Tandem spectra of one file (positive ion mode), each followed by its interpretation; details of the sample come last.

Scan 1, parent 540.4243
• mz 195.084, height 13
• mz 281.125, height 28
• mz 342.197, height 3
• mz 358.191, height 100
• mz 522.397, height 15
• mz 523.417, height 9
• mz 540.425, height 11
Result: Tentative composition C31H58NO6+. A better scan would help confirm this. Some main peaks are unassigned, so the spectrum may be mixed. It comes off at 1172 s.

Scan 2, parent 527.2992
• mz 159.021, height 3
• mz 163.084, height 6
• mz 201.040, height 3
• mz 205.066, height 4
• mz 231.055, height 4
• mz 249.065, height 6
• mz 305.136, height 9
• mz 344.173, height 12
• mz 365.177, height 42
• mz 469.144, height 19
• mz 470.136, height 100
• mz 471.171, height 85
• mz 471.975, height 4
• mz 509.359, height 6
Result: Tentative composition C31H43O7+. A better scan would help confirm this. Some main peaks are unassigned, so the spectrum may be mixed. It comes off at 1162 s.

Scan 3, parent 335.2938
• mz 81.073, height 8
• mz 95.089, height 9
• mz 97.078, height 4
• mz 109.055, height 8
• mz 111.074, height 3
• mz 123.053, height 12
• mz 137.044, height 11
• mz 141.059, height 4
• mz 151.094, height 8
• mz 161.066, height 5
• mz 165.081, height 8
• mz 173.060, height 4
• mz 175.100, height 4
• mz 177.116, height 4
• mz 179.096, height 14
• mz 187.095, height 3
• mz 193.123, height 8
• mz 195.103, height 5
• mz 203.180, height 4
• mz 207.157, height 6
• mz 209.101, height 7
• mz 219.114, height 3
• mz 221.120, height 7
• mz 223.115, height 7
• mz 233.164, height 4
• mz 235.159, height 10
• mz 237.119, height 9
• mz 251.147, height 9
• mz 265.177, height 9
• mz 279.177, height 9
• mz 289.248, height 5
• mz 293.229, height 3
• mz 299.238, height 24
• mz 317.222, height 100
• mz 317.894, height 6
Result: Tentative composition C22H39O2+. A better scan would help confirm this. Some main peaks are unassigned, so the spectrum may be mixed. It comes off at 1122 s.

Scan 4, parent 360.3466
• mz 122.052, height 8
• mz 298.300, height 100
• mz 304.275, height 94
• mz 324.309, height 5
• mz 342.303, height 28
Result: Tentative composition C21H46NO3+. A better scan would help confirm this. Some main peaks are unassigned, so the spectrum may be mixed. It comes off at 1139 s.

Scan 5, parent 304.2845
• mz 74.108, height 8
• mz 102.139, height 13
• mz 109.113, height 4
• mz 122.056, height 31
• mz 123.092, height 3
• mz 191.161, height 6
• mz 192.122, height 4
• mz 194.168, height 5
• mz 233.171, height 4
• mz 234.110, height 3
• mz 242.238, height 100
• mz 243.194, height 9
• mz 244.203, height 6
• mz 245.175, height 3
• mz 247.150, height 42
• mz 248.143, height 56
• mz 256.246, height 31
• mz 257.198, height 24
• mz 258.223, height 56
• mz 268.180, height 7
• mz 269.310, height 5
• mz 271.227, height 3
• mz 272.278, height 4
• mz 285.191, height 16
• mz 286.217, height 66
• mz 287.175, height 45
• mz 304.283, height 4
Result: Composition C17H38NO3+; not identified further. A better scan would help confirm this. Some main peaks are unassigned, so the spectrum may be mixed. It comes off at 1155 s.

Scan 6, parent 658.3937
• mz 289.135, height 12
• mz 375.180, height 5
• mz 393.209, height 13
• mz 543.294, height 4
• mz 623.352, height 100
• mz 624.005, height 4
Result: Composition C37H56NO9+; not identified further. A better scan would help confirm this. It comes off at 1115 s.

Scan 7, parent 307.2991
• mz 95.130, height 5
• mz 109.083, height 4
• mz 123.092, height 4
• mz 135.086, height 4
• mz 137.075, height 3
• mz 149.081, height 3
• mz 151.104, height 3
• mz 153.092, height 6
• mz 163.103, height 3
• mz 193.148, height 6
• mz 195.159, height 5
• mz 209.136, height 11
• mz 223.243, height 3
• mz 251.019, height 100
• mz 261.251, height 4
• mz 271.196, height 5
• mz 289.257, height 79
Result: Composition C21H39O+; not identified further. A better scan would help confirm this. Some main peaks are unassigned, so the spectrum may be mixed. It comes off at 1135 s.

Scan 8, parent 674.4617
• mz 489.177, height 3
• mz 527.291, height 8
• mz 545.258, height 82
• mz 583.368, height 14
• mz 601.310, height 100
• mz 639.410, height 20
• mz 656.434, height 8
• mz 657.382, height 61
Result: Tentative composition C39H64NO8+. A better scan would help confirm this. Some main peaks are unassigned, so the spectrum may be mixed. It comes off at 1159 s.

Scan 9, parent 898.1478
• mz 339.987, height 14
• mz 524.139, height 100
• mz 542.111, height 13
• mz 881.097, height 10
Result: Tentative composition C26H43N7O20P3S+. Confidence 0.51. It comes off at 1138 s.
Structure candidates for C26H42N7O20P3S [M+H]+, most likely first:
  citramalyl-CoA, CC(O)(CC(=O)SCCNC(=O)CCNC(=O)C(O)C(C)(C)COP(=O)(O)OP(=O)(O)OCC1OC(n2cnc3c(N)ncnc32)C(O)C1OP(=O)(O)O)C(=O)O: 18%
  2-hydroxyglutaryl-CoA, CC(C)(COP(=O)(O)OP(=O)(O)OCC1OC(n2cnc3c(N)ncnc32)C(O)C1OP(=O)(O)O)C(O)C(=O)NCCC(=O)NCCSC(=O)C(O)CCC(=O)O: 6%
  CC(C)(COP(=O)(O)OP(=O)(O)OCC1OC(n2cnc3c(N)ncnc32)C(O)C1OP(=O)(O)O)C(O)C(=O)NCCC(=O)NCCSC(=O)CC(O)CC(=O)O: 6%
  2-hydroxy-3-methylbutanedioyl-CoA, CC(C(=O)SCCNC(=O)CCNC(=O)C(O)C(C)(C)COP(=O)(O)OP(=O)(O)OCC1OC(n2cnc3c(N)ncnc32)C(O)C1OP(=O)(O)O)C(O)C(=O)O: 3%
  other: 67%

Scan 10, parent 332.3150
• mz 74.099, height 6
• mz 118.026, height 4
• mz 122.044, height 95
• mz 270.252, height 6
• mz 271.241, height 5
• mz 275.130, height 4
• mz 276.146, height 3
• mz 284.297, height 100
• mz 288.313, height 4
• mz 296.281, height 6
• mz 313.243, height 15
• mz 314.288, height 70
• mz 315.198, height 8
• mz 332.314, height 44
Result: Tentative composition C19H42NO3+. A better scan would help confirm this. Some main peaks are unassigned, so the spectrum may be mixed. It comes off at 1164 s.

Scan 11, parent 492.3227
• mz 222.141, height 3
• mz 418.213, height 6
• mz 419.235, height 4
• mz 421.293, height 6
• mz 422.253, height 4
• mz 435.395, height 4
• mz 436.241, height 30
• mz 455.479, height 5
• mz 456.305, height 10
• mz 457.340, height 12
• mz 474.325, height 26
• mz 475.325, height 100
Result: Tentative composition C28H47NO4P+. This ion alone may not settle the call. It comes off at 1144 s.

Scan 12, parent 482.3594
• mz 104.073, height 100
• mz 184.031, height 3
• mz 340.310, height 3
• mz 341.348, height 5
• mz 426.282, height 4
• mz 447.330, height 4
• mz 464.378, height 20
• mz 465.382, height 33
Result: Composition C24H53NO6P+; not identified further. A better scan would help confirm this. It comes off at 1173 s.

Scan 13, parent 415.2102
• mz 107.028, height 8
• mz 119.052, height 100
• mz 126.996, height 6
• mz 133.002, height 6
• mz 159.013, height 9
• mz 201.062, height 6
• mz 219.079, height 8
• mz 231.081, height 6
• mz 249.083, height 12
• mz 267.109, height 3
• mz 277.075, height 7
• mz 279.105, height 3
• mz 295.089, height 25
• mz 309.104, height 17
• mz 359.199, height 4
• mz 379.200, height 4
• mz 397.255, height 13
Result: Composition C24H31O6+; not identified further. A better scan would help confirm this. Some main peaks are unassigned, so the spectrum may be mixed. It comes off at 1168 s.

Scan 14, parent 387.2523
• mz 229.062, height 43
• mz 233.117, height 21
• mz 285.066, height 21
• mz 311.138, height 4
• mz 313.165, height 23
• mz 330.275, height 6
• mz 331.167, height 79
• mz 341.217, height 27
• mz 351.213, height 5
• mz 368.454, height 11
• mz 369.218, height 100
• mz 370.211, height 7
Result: Tentative composition C24H35O4+. A better scan would help confirm this. Some main peaks are unassigned, so the spectrum may be mixed. It comes off at 1132 s.

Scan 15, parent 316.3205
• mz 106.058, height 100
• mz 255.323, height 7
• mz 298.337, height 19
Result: Tentative composition C19H42NO2+. It comes off at 1117 s.

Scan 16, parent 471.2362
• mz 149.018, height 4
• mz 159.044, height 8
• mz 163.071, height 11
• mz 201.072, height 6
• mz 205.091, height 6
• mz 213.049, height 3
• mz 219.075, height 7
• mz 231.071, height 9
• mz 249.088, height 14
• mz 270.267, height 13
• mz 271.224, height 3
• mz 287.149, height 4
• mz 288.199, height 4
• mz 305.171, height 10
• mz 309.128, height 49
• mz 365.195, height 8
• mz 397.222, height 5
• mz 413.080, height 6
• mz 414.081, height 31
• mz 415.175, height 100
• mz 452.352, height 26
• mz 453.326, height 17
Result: Composition C27H35O7+; not identified further. A better scan would help confirm this. Some main peaks are unassigned, so the spectrum may be mixed. It comes off at 1167 s.

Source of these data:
Organism or sample type: Homo sapiens
Mass spectrometer: LTQ Orbitrap Velos
Preparation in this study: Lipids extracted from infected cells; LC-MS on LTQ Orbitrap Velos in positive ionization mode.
Time: 24 h post-infection
Strain: 2B4
Material: cells
Dose: MOI 5
Treatment: icSARS-CoV delta ORF6 mutant infection
Method: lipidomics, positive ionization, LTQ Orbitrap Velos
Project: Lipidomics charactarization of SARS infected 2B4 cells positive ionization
